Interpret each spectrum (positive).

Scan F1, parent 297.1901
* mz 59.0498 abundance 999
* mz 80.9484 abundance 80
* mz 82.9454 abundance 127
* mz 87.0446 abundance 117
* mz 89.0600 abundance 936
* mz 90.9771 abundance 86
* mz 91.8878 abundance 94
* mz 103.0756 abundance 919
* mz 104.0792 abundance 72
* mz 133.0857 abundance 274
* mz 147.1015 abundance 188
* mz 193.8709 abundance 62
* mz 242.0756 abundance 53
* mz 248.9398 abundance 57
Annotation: [M+H]+ of C13H28O7; best candidate, uncertain: hexaethylene glycol monomethyl ether, COCCOCCOCCOCCOCCOCCO. (p = 0.68). RT = 2.4 min.
Chance of each structure for C13H28O7 [M+H]+: hexaethylene glycol monomethyl ether, COCCOCCOCCOCCOCCOCCO: 68%; other: 32%
Peak assignments: 59.0498 C3H7O+; 87.0446 C4H7O2+; 89.0600 C4H9O2+; 103.0756 C5H11O2+ (C8H18O5 lost); 133.0857 C6H13O3+ (C7H16O4 lost); 147.1015 C7H15O3+ (C6H14O4 lost)

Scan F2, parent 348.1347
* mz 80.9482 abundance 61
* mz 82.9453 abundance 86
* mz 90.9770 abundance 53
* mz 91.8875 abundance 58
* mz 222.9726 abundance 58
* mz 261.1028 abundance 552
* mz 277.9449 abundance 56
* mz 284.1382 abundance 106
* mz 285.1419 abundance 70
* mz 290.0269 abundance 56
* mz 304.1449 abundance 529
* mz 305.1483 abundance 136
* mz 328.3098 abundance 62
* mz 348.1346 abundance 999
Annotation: C17H19FN3O4+; most likely C17H18FN3O4 as [M+H]+. No structure assigned. (p = 0.75). RT = 2.5 min.
Chance of each structure for C17H18FN3O4 [M+H]+: Ofloxacin impurity e, CC1COc2c(N3CCNCC3)c(F)cc3c(=O)c(C(=O)O)cn1c23: 30%; CC1COc2c(F)c(N3CCNCC3)cc3c(=O)c(C(=O)O)cn1c23 (in silico): 4%; other: 66%
Peak assignments: 284.1382 C16H18N3O2+ (CHFO2 lost); 304.1449 C16H19FN3O2+ (CO2 lost); 348.1346 C17H19FN3O4+ (precursor)

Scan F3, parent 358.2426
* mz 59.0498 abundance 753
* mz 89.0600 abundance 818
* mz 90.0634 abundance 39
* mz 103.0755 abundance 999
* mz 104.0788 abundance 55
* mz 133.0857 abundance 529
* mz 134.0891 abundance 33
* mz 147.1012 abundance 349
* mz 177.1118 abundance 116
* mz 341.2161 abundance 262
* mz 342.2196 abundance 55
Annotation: [M+NH4]+ of C15H32O8, probably COCCOCCOCCOCCOCCOCCOCCO. Likely class: Organooxygen compounds. (p = 0.75). RT = 2.5 min.
Chance of each structure for C15H32O8 [M+NH4]+: COCCOCCOCCOCCOCCOCCOCCO: 75%; other: 25%
Peak assignments: 59.0498 C3H7O+; 89.0600 C4H9O2+; 103.0755 C5H11O2+ (*CCOCCOC); 133.0857 C6H13O3+; 147.1012 C7H15O3+ (*CCOCCOCCOC); 177.1118 C8H17O4+ (C7H19NO4 lost); 341.2161 C15H33O8+ (NH3 lost)

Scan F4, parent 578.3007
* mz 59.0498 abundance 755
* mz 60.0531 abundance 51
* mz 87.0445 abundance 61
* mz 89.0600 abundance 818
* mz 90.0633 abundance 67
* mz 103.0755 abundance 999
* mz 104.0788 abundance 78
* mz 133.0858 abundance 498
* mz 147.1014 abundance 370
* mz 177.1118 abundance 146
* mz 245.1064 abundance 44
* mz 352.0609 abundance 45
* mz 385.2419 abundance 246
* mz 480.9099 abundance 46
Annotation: Small ions: 147.1014 C7H15O3+, 133.0858 C6H13O3+, 103.0755 C5H11O2+, 89.0600 C4H9O2+, 87.0445 C4H7O2+. No formula scored well. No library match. RT = 2.5 min

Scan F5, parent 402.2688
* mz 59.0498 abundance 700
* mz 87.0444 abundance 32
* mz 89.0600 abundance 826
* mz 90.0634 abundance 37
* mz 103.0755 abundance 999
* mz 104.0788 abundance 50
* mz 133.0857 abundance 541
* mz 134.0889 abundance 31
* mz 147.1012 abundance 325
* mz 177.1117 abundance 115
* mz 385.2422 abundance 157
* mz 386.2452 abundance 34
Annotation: [M+NH4]+ of C17H36O9, probably COCCOCCOCCOCCOCCOCCOCCOCCO. (p = 0.76). RT = 2.6 min.
Chance of each structure for C17H36O9 [M+NH4]+: COCCOCCOCCOCCOCCOCCOCCOCCO: 76%; other: 24%
Peak assignments: 59.0498 C3H7O+; 89.0600 C4H9O2+; 103.0755 C5H11O2+ (*CCOCCOC); 133.0857 C6H13O3+; 147.1012 C7H15O3+ (*CCOCCOCCOC); 177.1117 C8H17O4+; 385.2422 C17H37O9+ (NH3 lost)

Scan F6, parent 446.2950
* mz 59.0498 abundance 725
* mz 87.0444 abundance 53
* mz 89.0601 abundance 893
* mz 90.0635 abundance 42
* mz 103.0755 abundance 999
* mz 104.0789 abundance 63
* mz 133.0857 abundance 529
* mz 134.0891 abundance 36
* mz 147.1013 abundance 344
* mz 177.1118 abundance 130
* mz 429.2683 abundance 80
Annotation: [M+NH4]+ of C19H40O10, probably nonaethylene glycol monomethyl ether, COCCOCCOCCOCCOCCOCCOCCOCCOCCO. Likely class: Organooxygen compounds. (p = 0.74). RT = 2.7 min.
Chance of each structure for C19H40O10 [M+NH4]+: nonaethylene glycol monomethyl ether, COCCOCCOCCOCCOCCOCCOCCOCCOCCO: 74%; other: 26%
Peak assignments: 59.0498 C3H7O+; 87.0444 C4H7O2+; 89.0601 C4H9O2+; 103.0755 C5H11O2+ (*CCOCCOC); 133.0857 C6H13O3+; 147.1013 C7H15O3+ (*CCOCCOCCOC); 177.1118 C8H17O4+; 429.2683 C19H41O10+ (NH3 lost)

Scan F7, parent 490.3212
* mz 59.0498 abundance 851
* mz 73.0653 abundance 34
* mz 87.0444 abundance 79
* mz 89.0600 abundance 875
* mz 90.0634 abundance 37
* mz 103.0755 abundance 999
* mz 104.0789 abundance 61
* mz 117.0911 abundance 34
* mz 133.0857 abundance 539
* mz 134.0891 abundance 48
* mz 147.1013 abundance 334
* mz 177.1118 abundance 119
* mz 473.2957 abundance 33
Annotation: [M+NH4]+ of C21H44O11, probably COCCOCCOCCOCCOCCOCCOCCOCCOCCOCCO. Likely class: Organooxygen compounds. (p = 0.73). RT = 2.8 min.
Chance of each structure for C21H44O11 [M+NH4]+: COCCOCCOCCOCCOCCOCCOCCOCCOCCOCCO: 73%; other: 27%
Peak assignments: 59.0498 C3H7O+; 87.0444 C4H7O2+; 89.0600 C4H9O2+; 103.0755 C5H11O2+ (*CCOCCOC); 133.0857 C6H13O3+; 147.1013 C7H15O3+ (*CCOCCOCCOC); 177.1118 C8H17O4+

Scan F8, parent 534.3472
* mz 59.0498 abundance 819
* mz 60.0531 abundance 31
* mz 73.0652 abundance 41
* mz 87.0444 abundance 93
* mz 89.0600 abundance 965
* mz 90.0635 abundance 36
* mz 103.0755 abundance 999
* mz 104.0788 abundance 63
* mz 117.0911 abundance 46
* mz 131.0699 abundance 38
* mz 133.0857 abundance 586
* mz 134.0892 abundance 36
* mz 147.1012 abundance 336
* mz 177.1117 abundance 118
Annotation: [M+NH4]+ of C23H48O12, probably COCCOCCOCCOCCOCCOCCOCCOCCOCCOCCOCCO. Likely class: Organooxygen compounds. (p = 0.72). RT = 2.9 min.
Chance of each structure for C23H48O12 [M+NH4]+: COCCOCCOCCOCCOCCOCCOCCOCCOCCOCCOCCO: 72%; other: 28%
Peak assignments: 59.0498 C3H7O+; 73.0652 C4H9O+; 87.0444 C4H7O2+; 89.0600 C4H9O2+; 103.0755 C5H11O2+ (*CCOCCOC); 117.0911 C6H13O2+; 133.0857 C6H13O3+; 147.1012 C7H15O3+ (*CCOCCOCCOC); 177.1117 C8H17O4+

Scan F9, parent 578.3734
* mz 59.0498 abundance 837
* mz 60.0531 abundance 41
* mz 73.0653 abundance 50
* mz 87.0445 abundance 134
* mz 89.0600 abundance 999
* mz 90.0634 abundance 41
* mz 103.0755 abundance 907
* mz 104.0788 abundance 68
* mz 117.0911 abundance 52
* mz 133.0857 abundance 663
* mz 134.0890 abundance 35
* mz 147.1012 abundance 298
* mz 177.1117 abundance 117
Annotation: [M+NH4]+ of C25H52O13, probably COCCOCCOCCOCCOCCOCCOCCOCCOCCOCCOCCOCCO. Likely class: Organooxygen compounds. (p = 0.73). RT = 2.9 min.
Chance of each structure for C25H52O13 [M+NH4]+: COCCOCCOCCOCCOCCOCCOCCOCCOCCOCCOCCOCCO: 73%; other: 27%
Peak assignments: 59.0498 C3H7O+; 73.0653 C4H9O+; 87.0445 C4H7O2+; 89.0600 C4H9O2+; 103.0755 C5H11O2+ (*CCOCCOC); 117.0911 C6H13O2+; 133.0857 C6H13O3+; 147.1012 C7H15O3+ (*CCOCCOCCOC); 177.1117 C8H17O4+

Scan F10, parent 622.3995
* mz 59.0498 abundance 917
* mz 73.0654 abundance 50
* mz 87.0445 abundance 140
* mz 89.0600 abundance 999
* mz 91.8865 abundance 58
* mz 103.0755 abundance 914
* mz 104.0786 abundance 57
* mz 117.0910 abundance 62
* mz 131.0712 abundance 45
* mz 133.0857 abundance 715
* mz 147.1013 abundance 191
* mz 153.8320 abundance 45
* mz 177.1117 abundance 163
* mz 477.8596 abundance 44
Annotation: [M+NH4]+ of C27H56O14; best candidate, uncertain: COCCOCCOCCOCCOCCOCCOCCOCCOCCOCCOCCOCCOCCO. Likely class: Organooxygen compounds. (p = 0.65). RT = 3.0 min.
Chance of each structure for C27H56O14 [M+NH4]+: COCCOCCOCCOCCOCCOCCOCCOCCOCCOCCOCCOCCOCCO: 65%; other: 35%
Peak assignments: 59.0498 C3H7O+; 73.0654 C4H9O+; 87.0445 C4H7O2+; 89.0600 C4H9O2+; 103.0755 C5H11O2+; 117.0910 C6H13O2+; 131.0712 C6H11O3+; 133.0857 C6H13O3+; 147.1013 C7H15O3+; 177.1117 C8H17O4+

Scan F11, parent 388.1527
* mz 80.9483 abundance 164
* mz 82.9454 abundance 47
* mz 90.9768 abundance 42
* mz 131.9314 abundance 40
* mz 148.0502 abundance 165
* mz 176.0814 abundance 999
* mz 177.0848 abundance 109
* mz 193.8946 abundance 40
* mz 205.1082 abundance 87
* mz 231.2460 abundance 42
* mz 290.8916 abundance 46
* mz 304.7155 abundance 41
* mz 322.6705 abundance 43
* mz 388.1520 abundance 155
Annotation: Small ions: 148.0502 C7H6N3O+. Ranked ion formulas (unconfirmed): C19H23ClN5O2+ (38% of fragment height). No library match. RT = 3.3 min

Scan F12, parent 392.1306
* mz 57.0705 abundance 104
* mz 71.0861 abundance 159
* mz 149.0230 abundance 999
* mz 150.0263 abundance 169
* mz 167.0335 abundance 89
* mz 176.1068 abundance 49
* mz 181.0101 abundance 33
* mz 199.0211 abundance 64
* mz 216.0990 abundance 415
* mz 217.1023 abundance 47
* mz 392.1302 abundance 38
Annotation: C17H23NNaO8+; most likely C17H23NO8 as [M+Na]+. No structure assigned. This ion alone may not settle the call. (p = 0.82). RT = 3.4 min.
Peak assignments: 57.0705 C4H9+; 71.0861 C5H11+; 149.0230 C8H5O3+; 167.0335 C8H7O4+; 176.1068 C11H14NO+; 199.0211 C6H8NaO6+ (C11H15NO2 lost); 216.0990 C11H15NNaO2+ (C6H8O6 lost); 392.1302 C17H23NNaO8+ (precursor)

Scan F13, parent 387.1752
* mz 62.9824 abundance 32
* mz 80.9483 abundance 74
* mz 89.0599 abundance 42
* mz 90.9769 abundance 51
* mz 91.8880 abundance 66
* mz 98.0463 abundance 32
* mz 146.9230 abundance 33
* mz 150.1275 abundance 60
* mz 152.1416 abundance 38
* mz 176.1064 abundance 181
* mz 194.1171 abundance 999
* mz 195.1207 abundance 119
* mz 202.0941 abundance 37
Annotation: C17H27N2O8+; most likely C17H23NO8 as [M+NH4]+. No structure assigned. (p = 0.87). RT = 3.5 min.
Peak assignments: 89.0599 C4H9O2+; 150.1275 C10H16N+; 176.1064 C11H14NO+; 194.1171 C11H16NO2+ (C6H11NO6 lost)

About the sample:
Sample origin: Homo sapiens
Mass spectrometer: Q Exactive
Material: blood plasma
Dataset: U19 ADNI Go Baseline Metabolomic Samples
